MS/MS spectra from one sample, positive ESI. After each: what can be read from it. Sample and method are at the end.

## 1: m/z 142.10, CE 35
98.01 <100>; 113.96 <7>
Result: Ion formula probably C6H12N3O+. This scan alone may not settle the call. tR 14.4 min.

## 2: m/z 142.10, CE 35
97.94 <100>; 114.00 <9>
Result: The ion is C6H12N3O+. This scan alone may not settle the call. tR 14.4 min.

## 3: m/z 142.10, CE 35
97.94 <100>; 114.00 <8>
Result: Ion formula probably C6H12N3O+. This scan alone may not settle the call. tR 14.5 min.

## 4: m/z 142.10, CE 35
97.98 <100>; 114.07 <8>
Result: Ion formula probably C6H12N3O+. This scan alone may not settle the call. tR 14.5 min.

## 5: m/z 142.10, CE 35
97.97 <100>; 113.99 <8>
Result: Ion formula probably C6H12N3O+. This scan alone may not settle the call. tR 14.5 min.

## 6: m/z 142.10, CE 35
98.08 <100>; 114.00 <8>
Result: Ion formula probably C6H12N3O+. This scan alone may not settle the call. Estimated probability 0.88. tR 14.6 min.

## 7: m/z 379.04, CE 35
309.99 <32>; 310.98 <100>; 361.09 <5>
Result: Reads as inorganic or metal-containing ion. This scan alone may not settle the call. Estimated probability 0.78. tR 14.6 min.

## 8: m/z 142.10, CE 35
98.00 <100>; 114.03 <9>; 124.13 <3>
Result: Ion formula probably C6H12N3O+. This scan alone may not settle the call. tR 14.6 min.

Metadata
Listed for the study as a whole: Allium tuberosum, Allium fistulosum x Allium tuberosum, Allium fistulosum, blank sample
Instrument: LTQ-FT (Thermo Fisher Scientific)
This injection: tissue: leaf; cultivar: Kinumidori; organism: Allium tuberosum
Data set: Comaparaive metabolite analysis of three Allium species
